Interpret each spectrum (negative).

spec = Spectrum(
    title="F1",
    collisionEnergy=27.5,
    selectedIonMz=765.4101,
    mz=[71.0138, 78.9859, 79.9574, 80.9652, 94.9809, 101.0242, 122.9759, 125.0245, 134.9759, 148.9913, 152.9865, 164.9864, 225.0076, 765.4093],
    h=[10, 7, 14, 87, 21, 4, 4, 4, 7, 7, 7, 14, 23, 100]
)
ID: Main product ions: 225.0076 C6H9O7S-, 94.9809 CH3O3S-, 80.9652 HO3S-. Tentative composition C37H65O14S-.

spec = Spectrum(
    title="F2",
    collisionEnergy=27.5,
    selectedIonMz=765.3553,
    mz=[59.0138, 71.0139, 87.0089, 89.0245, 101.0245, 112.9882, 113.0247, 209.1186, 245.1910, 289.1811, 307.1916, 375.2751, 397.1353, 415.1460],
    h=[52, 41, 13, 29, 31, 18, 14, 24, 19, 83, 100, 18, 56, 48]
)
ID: Tentative composition C35H57O18-.

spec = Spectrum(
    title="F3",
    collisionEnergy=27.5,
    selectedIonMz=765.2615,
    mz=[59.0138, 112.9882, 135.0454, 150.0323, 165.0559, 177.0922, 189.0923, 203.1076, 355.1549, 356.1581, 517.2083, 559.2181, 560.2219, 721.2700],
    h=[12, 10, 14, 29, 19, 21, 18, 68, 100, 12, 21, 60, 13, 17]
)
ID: Fragments: 203.1076 C13H15O2-, 177.0922 C11H13O2-. Ion C36H45O18-, likely [M-H]- of C36H46O18; structure open.

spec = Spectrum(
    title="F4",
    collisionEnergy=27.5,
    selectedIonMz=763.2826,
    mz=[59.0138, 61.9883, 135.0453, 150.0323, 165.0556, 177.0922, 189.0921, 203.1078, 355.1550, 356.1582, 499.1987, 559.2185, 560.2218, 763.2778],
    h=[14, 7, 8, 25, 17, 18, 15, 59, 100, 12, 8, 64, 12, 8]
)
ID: Assigned ions: 559.2185 C29H35O11-, 203.1078 C13H15O2-, 177.0922 C11H13O2-. Tentative composition C37H47O17-.

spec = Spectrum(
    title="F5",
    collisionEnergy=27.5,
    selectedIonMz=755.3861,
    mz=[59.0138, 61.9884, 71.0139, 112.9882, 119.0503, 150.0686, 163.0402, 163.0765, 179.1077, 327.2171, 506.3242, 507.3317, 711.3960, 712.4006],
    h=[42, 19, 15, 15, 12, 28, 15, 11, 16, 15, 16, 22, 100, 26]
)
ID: Tentative composition C38H59O15-.

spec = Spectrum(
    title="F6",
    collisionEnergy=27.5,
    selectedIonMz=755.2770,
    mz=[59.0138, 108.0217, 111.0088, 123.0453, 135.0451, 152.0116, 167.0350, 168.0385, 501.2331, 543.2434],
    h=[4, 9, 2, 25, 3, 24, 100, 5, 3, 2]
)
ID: Fragments: 167.0350 C8H7O4-, 123.0453 C7H7O2-. Tentative composition C35H47O18-.

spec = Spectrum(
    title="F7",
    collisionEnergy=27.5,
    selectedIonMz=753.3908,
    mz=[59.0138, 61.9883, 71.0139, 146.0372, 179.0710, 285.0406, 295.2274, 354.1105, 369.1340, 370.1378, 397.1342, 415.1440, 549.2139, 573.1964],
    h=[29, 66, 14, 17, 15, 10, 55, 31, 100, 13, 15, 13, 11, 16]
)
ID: By mass alone: 71.0139 C3H3O2-, 59.0138 C2H3O2-.

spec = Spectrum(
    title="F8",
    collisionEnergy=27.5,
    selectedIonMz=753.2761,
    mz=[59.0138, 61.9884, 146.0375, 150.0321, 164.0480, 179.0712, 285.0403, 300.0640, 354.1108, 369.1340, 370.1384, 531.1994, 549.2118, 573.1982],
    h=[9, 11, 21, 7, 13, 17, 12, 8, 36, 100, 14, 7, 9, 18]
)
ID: By mass alone: 59.0138 C2H3O2-.

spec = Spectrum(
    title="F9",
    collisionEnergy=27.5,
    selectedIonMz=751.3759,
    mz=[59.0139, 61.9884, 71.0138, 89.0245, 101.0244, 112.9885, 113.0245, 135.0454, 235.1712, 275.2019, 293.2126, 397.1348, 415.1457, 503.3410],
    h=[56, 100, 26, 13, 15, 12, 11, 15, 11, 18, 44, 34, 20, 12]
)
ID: By mass alone: 113.0245 C5H5O3-, 101.0244 C4H5O3-, 89.0245 C3H5O3-, 71.0138 C3H3O2-, 59.0139 C2H3O2-. Tentative formulas, best first: C48H51N2O6- 0.36.

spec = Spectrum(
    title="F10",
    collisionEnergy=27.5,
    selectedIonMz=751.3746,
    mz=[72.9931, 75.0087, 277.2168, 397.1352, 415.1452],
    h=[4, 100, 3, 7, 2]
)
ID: By mass alone: 75.0087 C2H3O3-. Tentative formulas, best first: C40H55N4O8S- 0.11.

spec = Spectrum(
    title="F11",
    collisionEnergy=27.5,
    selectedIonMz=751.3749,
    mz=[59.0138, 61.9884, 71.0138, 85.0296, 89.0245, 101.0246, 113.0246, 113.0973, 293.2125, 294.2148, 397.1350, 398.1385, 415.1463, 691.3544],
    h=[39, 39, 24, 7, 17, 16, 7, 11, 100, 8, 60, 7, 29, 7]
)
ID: By mass alone: 113.0973 C7H13O-, 113.0246 C5H5O3-, 101.0246 C4H5O3-, 89.0245 C3H5O3-, 85.0296 C4H5O2-, 71.0138 C3H3O2-, 59.0138 C2H3O2-. Often a marker: 89.0245 (lactate); isomers are possible. Tentative formulas, best first: C48H51N2O6- 0.17.

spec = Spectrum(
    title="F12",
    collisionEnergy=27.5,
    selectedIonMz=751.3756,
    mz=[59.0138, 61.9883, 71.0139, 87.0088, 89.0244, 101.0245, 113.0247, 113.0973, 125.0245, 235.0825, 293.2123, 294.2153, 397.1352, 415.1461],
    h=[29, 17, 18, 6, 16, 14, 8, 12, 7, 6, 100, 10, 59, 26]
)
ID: By mass alone: 125.0245 C6H5O3-, 113.0973 C7H13O-, 113.0247 C5H5O3-, 101.0245 C4H5O3-, 89.0244 C3H5O3-, 87.0088 C3H3O3-, 71.0139 C3H3O2-, 59.0138 C2H3O2-. Often a marker: 89.0244 (lactate); isomers are possible. Tentative formulas, best first: C48H51N2O6- 0.27.

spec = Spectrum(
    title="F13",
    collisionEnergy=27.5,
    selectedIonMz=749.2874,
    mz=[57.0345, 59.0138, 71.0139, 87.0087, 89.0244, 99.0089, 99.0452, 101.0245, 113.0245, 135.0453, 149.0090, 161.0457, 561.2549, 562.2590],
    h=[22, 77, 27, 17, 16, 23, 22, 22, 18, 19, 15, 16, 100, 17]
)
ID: Peaks explained: 71.0139 C3H3O2-, 59.0138 C2H3O2-. Tentative composition C33H49O19-.

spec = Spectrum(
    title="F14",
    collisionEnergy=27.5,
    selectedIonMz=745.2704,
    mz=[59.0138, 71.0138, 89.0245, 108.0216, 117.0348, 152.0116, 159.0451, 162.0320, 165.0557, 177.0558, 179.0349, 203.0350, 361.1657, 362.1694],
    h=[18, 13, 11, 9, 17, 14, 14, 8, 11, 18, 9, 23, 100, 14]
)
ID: By mass alone: 89.0245 C3H5O3-, 71.0138 C3H3O2-, 59.0138 C2H3O2-.

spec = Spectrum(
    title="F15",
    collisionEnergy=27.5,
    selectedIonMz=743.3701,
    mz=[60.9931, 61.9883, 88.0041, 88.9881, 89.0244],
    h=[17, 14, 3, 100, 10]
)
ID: By mass alone: 89.0244 C3H5O3-. Tentative formulas, best first: C46H51N2O7- 0.24.

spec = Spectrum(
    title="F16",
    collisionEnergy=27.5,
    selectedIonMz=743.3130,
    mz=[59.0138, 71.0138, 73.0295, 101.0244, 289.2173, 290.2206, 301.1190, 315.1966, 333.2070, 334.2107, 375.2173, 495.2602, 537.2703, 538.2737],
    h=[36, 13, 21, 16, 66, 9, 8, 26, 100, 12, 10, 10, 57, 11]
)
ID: By mass alone: 101.0244 C4H5O3-, 73.0295 C3H5O2-, 71.0138 C3H3O2-, 59.0138 C2H3O2-.

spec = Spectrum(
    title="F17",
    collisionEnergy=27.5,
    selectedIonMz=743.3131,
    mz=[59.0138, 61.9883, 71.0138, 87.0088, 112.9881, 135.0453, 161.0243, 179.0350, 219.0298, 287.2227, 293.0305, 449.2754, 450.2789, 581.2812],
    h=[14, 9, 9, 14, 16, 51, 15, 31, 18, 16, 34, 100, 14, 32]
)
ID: Fragment formulas: 293.0305 C13H9O8-, 219.0298 C11H7O5-, 179.0350 C9H7O4-, 135.0453 C8H7O2-. The ion is C35H51O17-.

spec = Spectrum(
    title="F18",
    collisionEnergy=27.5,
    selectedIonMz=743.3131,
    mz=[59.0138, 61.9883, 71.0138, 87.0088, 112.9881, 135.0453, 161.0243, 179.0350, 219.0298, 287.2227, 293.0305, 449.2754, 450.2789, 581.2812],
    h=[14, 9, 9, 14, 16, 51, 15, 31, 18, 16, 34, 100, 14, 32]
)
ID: Peaks explained: 293.0305 C13H9O8-, 219.0298 C11H7O5-, 179.0350 C9H7O4-, 135.0453 C8H7O2-. The ion is C35H51O17-.

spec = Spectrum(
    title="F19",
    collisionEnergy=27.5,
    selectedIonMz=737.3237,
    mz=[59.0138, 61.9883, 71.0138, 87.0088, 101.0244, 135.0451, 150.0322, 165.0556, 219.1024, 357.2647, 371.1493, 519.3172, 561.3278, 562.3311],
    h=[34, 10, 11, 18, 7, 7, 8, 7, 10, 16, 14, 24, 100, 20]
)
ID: Main product ions: 87.0088 C3H3O3-, 59.0138 C2H3O2-. Tentative composition C33H53O18-.

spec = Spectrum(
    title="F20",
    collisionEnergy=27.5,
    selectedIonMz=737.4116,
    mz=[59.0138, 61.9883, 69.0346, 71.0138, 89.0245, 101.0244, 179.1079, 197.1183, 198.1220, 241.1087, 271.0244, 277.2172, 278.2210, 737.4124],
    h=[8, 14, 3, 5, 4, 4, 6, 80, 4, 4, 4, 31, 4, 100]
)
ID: Assigned ions: 277.2172 C18H29O2-, 197.1183 C11H17O3-, 179.1079 C11H15O2-, 59.0138 C2H3O2-. Tentative composition C39H61O13-.

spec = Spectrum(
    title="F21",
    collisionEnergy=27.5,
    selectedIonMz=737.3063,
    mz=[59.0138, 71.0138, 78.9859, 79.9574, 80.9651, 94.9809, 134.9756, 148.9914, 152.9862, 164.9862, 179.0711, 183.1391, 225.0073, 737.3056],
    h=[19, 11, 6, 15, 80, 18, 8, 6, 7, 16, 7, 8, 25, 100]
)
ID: Main product ions: 225.0073 C6H9O7S-, 164.9862 C4H5O5S-, 94.9809 CH3O3S-, 80.9651 HO3S-, 71.0138 C3H3O2-, 59.0138 C2H3O2-. Tentative composition C33H53O16S-.

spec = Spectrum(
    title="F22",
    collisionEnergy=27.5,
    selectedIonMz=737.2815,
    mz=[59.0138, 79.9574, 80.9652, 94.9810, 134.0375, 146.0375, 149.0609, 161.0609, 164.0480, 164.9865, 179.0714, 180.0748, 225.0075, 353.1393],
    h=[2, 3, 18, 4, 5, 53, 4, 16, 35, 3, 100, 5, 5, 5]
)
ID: Peaks explained: 179.0714 C10H11O3-, 161.0609 C10H9O2-. Ion C39H45O14-, likely [M-H]- of C39H46O14; structure open. Class: Lignan glycosides.

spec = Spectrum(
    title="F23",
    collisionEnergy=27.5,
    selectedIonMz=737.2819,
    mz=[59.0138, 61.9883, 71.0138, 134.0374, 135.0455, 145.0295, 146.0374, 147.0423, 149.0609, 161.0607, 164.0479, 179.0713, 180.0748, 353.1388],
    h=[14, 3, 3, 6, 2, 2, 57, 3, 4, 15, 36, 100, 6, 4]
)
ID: Peaks explained: 179.0713 C10H11O3-, 161.0607 C10H9O2-, 59.0138 C2H3O2-. Ion C39H45O14-, likely [M-H]- of C39H46O14; structure open. Class: Lignan glycosides.

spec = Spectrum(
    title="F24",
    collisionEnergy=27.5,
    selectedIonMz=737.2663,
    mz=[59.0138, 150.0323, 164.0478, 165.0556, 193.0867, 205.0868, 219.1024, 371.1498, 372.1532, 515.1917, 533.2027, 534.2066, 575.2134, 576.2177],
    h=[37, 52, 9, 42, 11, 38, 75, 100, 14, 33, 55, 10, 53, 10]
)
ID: Precursor loses C6H10O5 to 575.2134. Peaks explained: 575.2134 C29H35O12-, 533.2027 C27H33O11-, 219.1024 C13H15O3-, 205.0868 C12H13O3-, 165.0556 C9H9O3-, 59.0138 C2H3O2-. Ion C35H45O17-, likely [M-H]- of C35H46O17; structure open.

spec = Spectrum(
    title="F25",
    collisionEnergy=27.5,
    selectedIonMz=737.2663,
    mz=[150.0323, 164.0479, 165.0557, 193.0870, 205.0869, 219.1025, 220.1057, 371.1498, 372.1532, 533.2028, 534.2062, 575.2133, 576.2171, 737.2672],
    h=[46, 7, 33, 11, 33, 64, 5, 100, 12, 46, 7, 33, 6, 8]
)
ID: Precursor loses C6H10O5 to 575.2133. Fragments: 533.2028 C27H33O11-, 219.1025 C13H15O3-. Ion C35H45O17-, likely [M-H]- of C35H46O17; structure open.

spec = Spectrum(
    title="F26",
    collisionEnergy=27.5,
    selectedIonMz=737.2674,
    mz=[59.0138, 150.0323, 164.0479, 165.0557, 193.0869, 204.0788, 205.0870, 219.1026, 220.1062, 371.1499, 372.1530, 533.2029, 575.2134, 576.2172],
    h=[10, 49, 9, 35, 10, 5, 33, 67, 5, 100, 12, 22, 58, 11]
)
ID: Ion C35H45O17-, likely [M-H]- of C35H46O17; structure open.

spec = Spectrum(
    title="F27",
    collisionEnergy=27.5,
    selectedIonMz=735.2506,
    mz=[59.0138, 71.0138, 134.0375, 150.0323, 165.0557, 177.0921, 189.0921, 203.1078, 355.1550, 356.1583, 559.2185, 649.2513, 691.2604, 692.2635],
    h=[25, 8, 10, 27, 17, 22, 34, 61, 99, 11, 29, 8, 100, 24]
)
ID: Precursor loses C6H8O6 to 559.2185. Assigned ions: 559.2185 C29H35O11-, 203.1078 C13H15O2-, 189.0921 C12H13O2-, 59.0138 C2H3O2-. Ion C35H43O17-, likely [M-H]- of C35H44O17; structure open.

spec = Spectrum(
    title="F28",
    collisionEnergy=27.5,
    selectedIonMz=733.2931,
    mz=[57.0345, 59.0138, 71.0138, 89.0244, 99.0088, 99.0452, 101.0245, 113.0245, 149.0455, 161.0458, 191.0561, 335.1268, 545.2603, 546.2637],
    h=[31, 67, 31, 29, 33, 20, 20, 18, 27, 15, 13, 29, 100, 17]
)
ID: Tentative composition C33H49O18-.

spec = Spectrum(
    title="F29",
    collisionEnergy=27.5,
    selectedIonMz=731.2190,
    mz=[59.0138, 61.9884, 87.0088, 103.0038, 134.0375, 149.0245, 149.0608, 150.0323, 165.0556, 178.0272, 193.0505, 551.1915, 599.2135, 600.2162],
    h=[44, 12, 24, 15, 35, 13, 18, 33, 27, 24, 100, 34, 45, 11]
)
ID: Peaks explained: 599.2135 C31H35O12-, 193.0505 C10H9O4-, 165.0556 C9H9O3-, 59.0138 C2H3O2-. Tentative composition C35H39O17-.

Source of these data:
Source given for the study: Pterocarpus macrocarpus
Acquired on: Q Exactive
Dataset: Reference metabolome of Pterocarpus macrocarpus, several tissues, redundant spectra removed
